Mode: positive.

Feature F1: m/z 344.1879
94.032:17[C2H8NOS+] 95.084:25[C7H11+] 155.140:24[C10H19O+] 212.145:18[C12H22NS+] 222.181:43[C14H24NO+] 223.170:22[C14H23O2+] 239.146:46[C14H23OS+] 326.179:19[C17H28NO3S+ (H2O lost)] 327.173:17 344.188:100[C17H30NO4S+ precursor]
Call: Likely formula C17H29NO4S ([M+H]+, ion C17H30NO4S+). This scan alone may not settle the call. Retention 5.5 min.

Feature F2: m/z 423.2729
130.062:19 133.101:13[C10H13+] 180.098:12 195.128:12 293.181:15 341.248:28[C23H33O2+ (CH6O4 lost)] 387.242:15 405.264:94[C24H37O5+ (H2O lost)] 406.264:26 423.271:100[C24H39O6+ precursor]
Call: Ion formula probably C24H39O6+. This scan alone may not settle the call. Retention 5.5 min.

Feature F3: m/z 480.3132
187.147:22[C14H19+] 199.146:26[C15H19+] 337.248:20[C24H33O+] 444.289:23[C27H42NO2S+ (2 H2O lost)] 462.299:100[C27H44NO3S+ (H2O lost)] 463.307:32 477.303:20 478.227:25 478.273:27 480.308:52[C27H46NO4S+ precursor]
Call: Ion formula probably C27H46NO4S+. This scan alone may not settle the call. Retention 5.5 min.
Chance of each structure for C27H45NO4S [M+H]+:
- CSCCNC(=O)CCC(C)C1CCC2C3C(=O)CC4CC(O)CCC4(C)C3CC(O)C12C 11%
- something else 89%

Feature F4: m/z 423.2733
93.069:14[C7H9+] 130.065:28 180.100:20 235.163:13 236.158:13 293.188:20[C21H25O+] 369.244:18 405.261:100[C24H37O5+ (H2O lost)] 406.263:20 423.270:60[C24H39O6+ precursor]
Call: Ion formula probably C24H39O6+. This scan alone may not settle the call. Retention 5.5 min.

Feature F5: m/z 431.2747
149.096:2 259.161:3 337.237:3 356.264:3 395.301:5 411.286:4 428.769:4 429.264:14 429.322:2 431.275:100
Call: The ion is C24H40NaO5+. This scan alone may not settle the call. Retention 5.6 min.

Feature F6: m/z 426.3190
147.116:6[C11H15+] 161.132:9[C12H17+] 213.162:14[C16H21+] 355.260:39[C24H35O2+ (H9NO3 lost)] 356.254:7[C23H34NO2+ (CH10O3 lost)] 371.258:12 373.272:100[C24H37O3+ (2 H2O + NH3 lost)] 374.271:11 391.279:11[C24H39O4+ (H2O + NH3 lost)] 426.325:11
Call: [M+NH4]+ of C24H40O5; probably cholic acid, CC(CCC(=O)O)C1CCC2C3C(O)CC4CC(O)CCC4(C)C3CC(O)C12C or a near isomer. Retention 5.6 min.
Chance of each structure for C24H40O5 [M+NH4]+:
- cholic acid, CC(CCC(=O)O)C1CCC2C3C(O)CC4CC(O)CCC4(C)C3CC(O)C12C 35%
- Muricholic acid, CC(CCC(=O)O)C1CCC2C3C(O)C(O)C4CC(O)CCC4(C)C3CCC12C 16%
- 1,3,12-Trihydroxycholan-24-oic acid, CC(CCC(=O)O)C1CCC2C3CCC4CC(O)CC(O)C4(C)C3CC(O)C12C 5%
- avicholic acid, CC(CCC(=O)O)C1C(O)CC2C3C(O)CC4CC(O)CCC4(C)C3CCC21C 4%
- 6a,12a-Dihydroxylithocholic acid, CC(CCC(=O)O)C1CCC2C3CC(O)C4CC(O)CCC4(C)C3CC(O)C12C 4%
- something else 36%

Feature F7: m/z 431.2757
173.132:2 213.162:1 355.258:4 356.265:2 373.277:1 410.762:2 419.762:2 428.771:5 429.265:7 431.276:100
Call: Ion formula probably C24H40NaO5+. This scan alone may not settle the call. Retention 5.6 min.

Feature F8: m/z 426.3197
245.149:6 247.167:7 337.246:6 355.261:100[C24H35O2+ (H9NO3 lost)] 356.262:16 357.272:14 373.272:34[C24H37O3+ (2 H2O + NH3 lost)] 374.280:12 391.286:8[C24H39O4+ (H2O + NH3 lost)] 426.316:27[C24H44NO5+ precursor]
Call: [M+NH4]+ of C24H40O5; a weak lead is cholic acid, CC(CCC(=O)O)C1CCC2C3C(O)CC4CC(O)CCC4(C)C3CC(O)C12C or something close to it. Class: Steroids and steroid derivatives. Retention 5.7 min.

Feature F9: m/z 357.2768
107.084:6[C8H11+] 121.101:7[C9H13+] 133.100:9[C10H13+] 135.113:7 147.116:8[C11H15+] 195.138:9[C12H19O2+] 215.178:6[C16H23+] 221.152:6[C14H21O2+] 355.263:44 357.277:100[C24H37O2+ precursor]
Call: The ion is C24H37O2+. Class: Steroids and steroid derivatives. Retention 5.7 min.

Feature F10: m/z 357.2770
95.088:5 133.097:5 135.114:7[C10H15+] 147.114:7 175.147:6[C13H19+] 215.178:13[C16H23+] 247.167:5[C16H23O2+] 339.268:6[C24H35O+ (H2O lost)] 355.263:17 357.277:100[C24H37O2+ precursor]
Call: The ion is C24H37O2+. Retention 5.8 min.

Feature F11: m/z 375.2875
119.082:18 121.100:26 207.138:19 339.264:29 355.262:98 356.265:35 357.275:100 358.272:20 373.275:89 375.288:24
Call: Ion formula probably C24H39O3+. Retention 5.8 min.

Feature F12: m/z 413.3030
131.086:11[C10H11+] 143.940:10 147.119:10 149.131:13[C11H17+] 157.099:15[C12H13+] 269.187:11[C19H25O+] 275.195:11 357.277:61[C24H37O2+ (C3H4O lost)] 395.287:22[C27H39O2+ (H2O lost)] 413.304:100[C27H41O3+ precursor]
Call: Ion formula probably C27H41O3+. Retention 5.8 min.
Chance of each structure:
- Calcipotriol, C=C1C(=CC=C2CCCC3(C)C2CCC3C(C)C=CC(O)C2CC2)CC(O)CC1O as [M+H]+ 33%
- Ruscogenin, CC1CCC2(OC1)OC1CC3C4CC=C5CC(O)CC(O)C5(C)C4CCC3(C)C1C2C as [M+H-H2O]+ 4%
- C=C1C(=CC=C2CCCC3(C)C2CCC3C(C)C=C=CC(C)(C)O)CC(O)CC1O as [M+H]+ 3%
- something else 60%

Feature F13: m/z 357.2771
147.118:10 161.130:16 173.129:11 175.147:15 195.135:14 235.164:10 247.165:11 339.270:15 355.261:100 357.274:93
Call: The ion is C24H37O2+. Retention 5.8 min.

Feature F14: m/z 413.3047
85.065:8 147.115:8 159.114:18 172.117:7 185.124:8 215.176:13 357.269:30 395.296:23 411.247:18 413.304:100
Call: Ion formula probably C27H41O3+. This scan alone may not settle the call. Retention 5.8 min.

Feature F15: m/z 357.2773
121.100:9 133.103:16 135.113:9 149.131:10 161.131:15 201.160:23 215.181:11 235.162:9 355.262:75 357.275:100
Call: The ion is C24H37O2+. Retention 5.8 min.

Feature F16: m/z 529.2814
83.052:5 147.125:5 171.115:7[C13H15+] 229.158:6 395.295:22 396.294:8 413.305:100[C24H45O3S+] 414.304:22 415.310:9 527.332:5
Call: Likely formula C27H44O8S ([M+H]+, ion C27H45O8S+). Class: Steroids and steroid derivatives. Retention 5.8 min.

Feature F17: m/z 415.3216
95.086:13[C7H11+] 119.086:20[C9H11+] 135.117:15[C10H15+] 147.114:15 201.162:15[C15H21+] 261.180:16 357.276:100[C24H37O2+ (C3H6O lost)] 413.261:22 413.306:51 415.319:30[C27H43O3+ precursor]
Call: The ion is C27H43O3+. Class: Steroids and steroid derivatives. This scan alone may not settle the call. Retention 5.8 min.

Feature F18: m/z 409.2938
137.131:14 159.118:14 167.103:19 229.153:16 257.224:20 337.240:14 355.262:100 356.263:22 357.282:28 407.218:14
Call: Ion formula probably C24H41O5+. Retention 5.8 min.

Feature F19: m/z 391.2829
213.163:13[C16H21+] 215.176:30[C16H23+] 309.260:16 327.269:43[C23H35O+ (CH2O2 + H2O lost)] 337.251:14[C24H33O+ (3 H2O lost)] 353.251:16 355.256:54 373.272:100[C24H37O3+ (H2O lost)] 374.274:33 391.283:32[C24H39O4+ precursor]
Call: [M+H]+ of C24H38O4; a weak lead is 12-Ketolithocholic acid, CC(CCC(=O)O)C1CCC2C3CCC4CC(O)CCC4(C)C3CC(=O)C12C or something close to it. Class: Steroids and steroid derivatives. Retention 5.8 min.
Chance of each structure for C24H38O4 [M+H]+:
- 12-Ketolithocholic acid, CC(CCC(=O)O)C1CCC2C3CCC4CC(O)CCC4(C)C3CC(=O)C12C 23%
- 3beta-Hydroxy-11-oxo-5beta-cholan-24-oic Acid, CC(CCC(=O)O)C1CCC2C3CCC4CC(O)CCC4(C)C3C(=O)CC12C 8%
- 3a,7k-chenodeoxy-cholic-acid, CC(CCC(=O)O)C1CCC2C3C(=O)CC4CC(O)CCC4(C)C3CCC12C 5%
- something else 64%

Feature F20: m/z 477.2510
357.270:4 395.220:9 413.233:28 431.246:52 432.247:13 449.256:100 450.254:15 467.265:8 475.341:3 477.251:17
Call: Mass differences fit CO to 449.256, CH2O2 to 431.246, CH2O2 + H2O to 413.233. Retention 5.9 min.

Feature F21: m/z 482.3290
75.028:12 213.162:12[C16H21+] 319.241:17 337.251:30 428.296:100[C27H42NOS+ (3 H2O lost)] 429.300:33 446.303:56[C27H44NO2S+ (2 H2O lost)] 447.311:13 464.316:27[C27H46NO3S+ (H2O lost)] 482.328:83[C27H48NO4S+ precursor]
Call: [M+H]+ of C27H47NO4S; a weak lead is CSCCNC(=O)CCC(C)C1CCC2C3C(O)CC4CC(O)CCC4(C)C3CC(O)C12C or something close to it. Class: Steroids and steroid derivatives. Retention 5.9 min.
Chance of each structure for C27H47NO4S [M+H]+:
- CSCCNC(=O)CCC(C)C1CCC2C3C(O)CC4CC(O)CCC4(C)C3CC(O)C12C 41%
- CSCCNC(=O)CCC(C)C1CCC2C3C(O)C(O)C4CC(O)CCC4(C)C3CCC12C 12%
- something else 47%

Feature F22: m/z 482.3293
75.027:21[C3H7S+] 209.132:17[C16H17+] 319.241:16 337.251:39 428.297:100[C27H42NOS+ (3 H2O lost)] 429.301:23 446.306:40[C27H44NO2S+ (2 H2O lost)] 447.311:14 464.319:24[C27H46NO3S+ (H2O lost)] 482.328:55[C27H48NO4S+ precursor]
Call: [M+H]+ of C27H47NO4S; a weak lead is CSCCNC(=O)CCC(C)C1CCC2C3C(O)CC4CC(O)CCC4(C)C3CC(O)C12C or something close to it. Class: Steroids and steroid derivatives. Retention 5.9 min.
Chance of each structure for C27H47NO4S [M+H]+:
- CSCCNC(=O)CCC(C)C1CCC2C3C(O)CC4CC(O)CCC4(C)C3CC(O)C12C 41%
- CSCCNC(=O)CCC(C)C1CCC2C3C(O)C(O)C4CC(O)CCC4(C)C3CCC12C 12%
- something else 47%

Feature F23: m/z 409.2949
145.100:16[C11H13+] 147.120:17 337.251:16[C24H33O+ (H8O4 lost)] 339.210:20[C19H31O5+ (C5H10 lost)] 355.264:100[C24H35O2+ (3 H2O lost)] 356.264:18 373.274:50[C24H37O3+ (2 H2O lost)] 389.264:18 391.290:31 409.294:20[C24H41O5+ precursor]
Call: Ion formula probably C24H41O5+. Retention 6.0 min.
Chance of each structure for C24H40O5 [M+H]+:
- Muricholic acid, CC(CCC(=O)O)C1CCC2C3C(O)C(O)C4CC(O)CCC4(C)C3CCC12C 7%
- cholic acid, CC(CCC(=O)O)C1CCC2C3C(O)CC4CC(O)CCC4(C)C3CC(O)C12C 3%
- something else 90%

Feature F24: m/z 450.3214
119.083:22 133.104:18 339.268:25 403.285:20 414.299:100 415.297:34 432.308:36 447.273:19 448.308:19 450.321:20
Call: Likely formula C26H43NO5 ([M+H]+, ion C26H44NO5+). Retention 6.0 min.

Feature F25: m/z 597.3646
138.092:3 180.100:100[C10H14NO2+] 181.104:10 182.103:4 303.168:13[C17H23N2O3+] 304.168:3 305.185:40 306.188:6 595.350:5 597.365:26[C33H49N4O6+ precursor]
Call: Likely Stercobilinogen, CCC1C(=O)NC(Cc2[nH]c(Cc3[nH]c(CC4NC(=O)C(C)C4CC)c(C)c3CCC(=O)O)c(CCC(=O)O)c2C)C1C (C33H48N4O6, [M+H]+). Class: Tetrapyrroles and derivatives. Retention 6.0 min.
Chance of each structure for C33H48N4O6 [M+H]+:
- Stercobilinogen, CCC1C(=O)NC(Cc2[nH]c(Cc3[nH]c(CC4NC(=O)C(C)C4CC)c(C)c3CCC(=O)O)c(CCC(=O)O)c2C)C1C 72%
- something else 28%

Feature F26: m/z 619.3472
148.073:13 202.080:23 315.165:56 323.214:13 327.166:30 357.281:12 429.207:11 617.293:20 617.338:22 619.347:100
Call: Likely Stercobilinogen, CCC1C(=O)NC(Cc2[nH]c(Cc3[nH]c(CC4NC(=O)C(C)C4CC)c(C)c3CCC(=O)O)c(CCC(=O)O)c2C)C1C (C33H48N4O6, [M+Na]+). This scan alone may not settle the call. Retention 6.0 min.
Chance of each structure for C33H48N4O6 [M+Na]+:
- Stercobilinogen, CCC1C(=O)NC(Cc2[nH]c(Cc3[nH]c(CC4NC(=O)C(C)C4CC)c(C)c3CCC(=O)O)c(CCC(=O)O)c2C)C1C 70%
- something else 30%

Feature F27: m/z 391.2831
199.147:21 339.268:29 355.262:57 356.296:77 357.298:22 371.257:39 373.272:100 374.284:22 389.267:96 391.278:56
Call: Likely formula C24H38O4 ([M+H]+, ion C24H39O4+). Retention 6.0 min.

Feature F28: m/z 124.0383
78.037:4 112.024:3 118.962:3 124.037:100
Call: Ion formula probably C6H6NO2+. Retention 6.0 min.

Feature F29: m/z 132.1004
86.096:84[C5H12N+ (CH2O2 lost)] 100.940:6 113.965:4 132.100:100[C6H14NO2+ precursor]
Call: Likely formula C6H13NO2 ([M+H]+, ion C6H14NO2+). Class: Carboxylic acids and derivatives. Retention 6.0 min.
Chance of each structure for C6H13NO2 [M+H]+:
- Isoleucine, CCC(C)C(N)C(=O)O 30%
- Leucine, CC(C)CC(N)C(=O)O 5%
- something else 65%

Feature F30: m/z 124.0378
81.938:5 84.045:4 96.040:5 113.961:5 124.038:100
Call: Ion formula probably C6H6NO2+. Retention 6.0 min.

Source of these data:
Organism: Mus musculus
Instrument: maXis
Study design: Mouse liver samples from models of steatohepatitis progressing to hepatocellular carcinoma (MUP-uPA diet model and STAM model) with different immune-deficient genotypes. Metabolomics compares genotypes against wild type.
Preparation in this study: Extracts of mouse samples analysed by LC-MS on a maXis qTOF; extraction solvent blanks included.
Run details: model: MUP-uPA; genotype: wild type
Project: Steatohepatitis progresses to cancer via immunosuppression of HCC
